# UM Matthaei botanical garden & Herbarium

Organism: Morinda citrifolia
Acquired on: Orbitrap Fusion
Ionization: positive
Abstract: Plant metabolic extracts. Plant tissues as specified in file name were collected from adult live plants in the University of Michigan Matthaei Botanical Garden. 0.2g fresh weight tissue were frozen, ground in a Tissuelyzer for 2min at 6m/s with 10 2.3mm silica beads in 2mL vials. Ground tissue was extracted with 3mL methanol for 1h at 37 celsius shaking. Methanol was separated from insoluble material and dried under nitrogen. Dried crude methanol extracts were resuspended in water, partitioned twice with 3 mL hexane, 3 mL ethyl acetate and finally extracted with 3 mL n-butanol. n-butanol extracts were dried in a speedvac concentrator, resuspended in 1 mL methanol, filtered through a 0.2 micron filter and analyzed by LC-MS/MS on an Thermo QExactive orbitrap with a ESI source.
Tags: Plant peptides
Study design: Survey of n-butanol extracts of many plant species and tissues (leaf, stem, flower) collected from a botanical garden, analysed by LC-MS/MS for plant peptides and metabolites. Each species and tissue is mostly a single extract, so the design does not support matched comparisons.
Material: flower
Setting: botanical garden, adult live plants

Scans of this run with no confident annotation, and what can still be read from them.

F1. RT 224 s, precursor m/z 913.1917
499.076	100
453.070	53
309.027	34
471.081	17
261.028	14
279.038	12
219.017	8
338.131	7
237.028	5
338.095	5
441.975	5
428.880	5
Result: Ion formula probably C42H39O23+. The selected precursor is its M+2 isotope peak. Estimated probability 0.51.

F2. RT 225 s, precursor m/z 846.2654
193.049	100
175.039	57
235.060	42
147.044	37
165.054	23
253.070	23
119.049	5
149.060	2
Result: [M+NH4]+ of C36H44O22; a weak lead is CC(=O)OCC1=CC(O)C2C(C(=O)OC3C(OC4OC=C5C(=O)OC6C=C(COC(C)=O)C4C56)OC(CO)C(O)C3O)=COC(OC3OC(CO)C(O)C(O)C3O)C12 or something close to it. Likely class: Organooxygen compounds. Estimated probability 0.51.
Peaks:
  m/z 119.049 C8H7O+
  m/z 147.044 C9H7O2+
  m/z 165.054 C9H9O3+
  m/z 175.039 C10H7O3+
  m/z 193.049 C10H9O4+
  m/z 235.060 C12H11O5+
  m/z 253.070 C12H13O6+
Ranked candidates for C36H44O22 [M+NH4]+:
  CC(=O)OCC1=CC(O)C2C(C(=O)OC3C(OC4OC=C5C(=O)OC6C=C(COC(C)=O)C4C56)OC(CO)C(O)C3O)=COC(OC3OC(CO)C(O)C(O)C3O)C12, p=39%
  CC(=O)OCC1=CC(O)C2C(C(=O)OCC3OC(OC4OC=C5C(=O)OC6C=C(COC(C)=O)C4C56)C(O)C(O)C3O)=COC(OC3OC(CO)C(O)C(O)C3O)C12, p=18%
  none of these, p=43%

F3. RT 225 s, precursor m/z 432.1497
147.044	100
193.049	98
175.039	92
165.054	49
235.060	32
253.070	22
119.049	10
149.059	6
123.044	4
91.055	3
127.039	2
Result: [M+NH4]+ of C18H22O11; a weak lead is asperuloside, CC(=O)OCC1=CC2OC(=O)C3=COC(OC4OC(CO)C(O)C(O)C4O)C1C32 or something close to it. Estimated probability 0.55.
Peaks:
  m/z 119.049 C8H7O+
  m/z 147.044 C9H7O2+
  m/z 149.059 C9H9O2+
  m/z 165.054 C9H9O3+
  m/z 175.039 C10H7O3+
  m/z 193.049 C10H9O4+
  m/z 235.060 C12H11O5+
  m/z 253.070 C12H13O6+
Ranked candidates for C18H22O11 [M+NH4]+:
  asperuloside, CC(=O)OCC1=CC2OC(=O)C3=COC(OC4OC(CO)C(O)C(O)C4O)C1C32, p=55%
  CC(=O)OCC1=CC2OC(=O)C3=COC(OCC4OC(O)C(O)C(O)C4O)C1C32, p=8%
  none of these, p=37%

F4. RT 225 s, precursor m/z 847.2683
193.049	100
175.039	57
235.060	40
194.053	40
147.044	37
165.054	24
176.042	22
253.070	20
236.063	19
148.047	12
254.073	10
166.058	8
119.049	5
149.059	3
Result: Likely formula C36H44O22 ([M+NH4]+, ion C36H48NO22+). The selected precursor is its M+1 isotope peak. Estimated probability 0.91.

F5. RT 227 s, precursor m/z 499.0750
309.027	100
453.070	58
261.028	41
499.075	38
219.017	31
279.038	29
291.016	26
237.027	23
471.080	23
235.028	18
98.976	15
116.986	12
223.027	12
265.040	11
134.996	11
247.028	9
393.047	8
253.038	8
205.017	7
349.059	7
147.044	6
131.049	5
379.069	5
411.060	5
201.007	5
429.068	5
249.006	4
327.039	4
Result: Mass differences fit CO to 471.080, CH2O2 to 453.070.

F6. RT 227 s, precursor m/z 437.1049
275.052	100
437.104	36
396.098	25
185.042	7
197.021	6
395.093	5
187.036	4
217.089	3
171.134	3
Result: [M+Na]+ of C18H22O11; probably asperuloside, CC(=O)OCC1=CC2OC(=O)C3=COC(OC4OC(CO)C(O)C(O)C4O)C1C32 or a near isomer. Estimated probability 0.76.
Peaks:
  m/z 185.042 C6H10NaO5+
  m/z 187.036 C9H8NaO3+
  m/z 197.021 C10H6NaO3+
  m/z 275.052 C12H12NaO6+
  m/z 395.093 C16H20NaO10+ loss of C2H2O
  m/z 437.104 precursor
Ranked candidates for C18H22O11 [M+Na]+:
  asperuloside, CC(=O)OCC1=CC2OC(=O)C3=COC(OC4OC(CO)C(O)C(O)C4O)C1C32, p=76%
  none of these, p=24%

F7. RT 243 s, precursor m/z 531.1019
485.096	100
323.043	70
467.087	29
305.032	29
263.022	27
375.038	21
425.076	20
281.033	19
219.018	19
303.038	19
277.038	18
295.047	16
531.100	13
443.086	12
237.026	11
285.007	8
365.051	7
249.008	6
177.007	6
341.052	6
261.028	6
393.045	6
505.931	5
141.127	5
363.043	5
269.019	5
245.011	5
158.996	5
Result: Mass differences fit CH2O2 to 485.096, CH2O2 + H2O to 467.087.

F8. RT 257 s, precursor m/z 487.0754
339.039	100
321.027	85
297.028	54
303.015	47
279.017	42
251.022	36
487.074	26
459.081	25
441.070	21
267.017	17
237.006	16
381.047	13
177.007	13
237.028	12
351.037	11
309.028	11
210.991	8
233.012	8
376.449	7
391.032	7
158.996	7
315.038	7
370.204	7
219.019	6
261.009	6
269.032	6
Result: Mass differences fit CO to 459.081, CH2O2 to 441.070.

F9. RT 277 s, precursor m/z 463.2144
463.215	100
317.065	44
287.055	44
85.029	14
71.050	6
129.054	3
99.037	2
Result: Ion formula C19H36NaO11+; adduct and structure open. This ion alone may not settle the call.
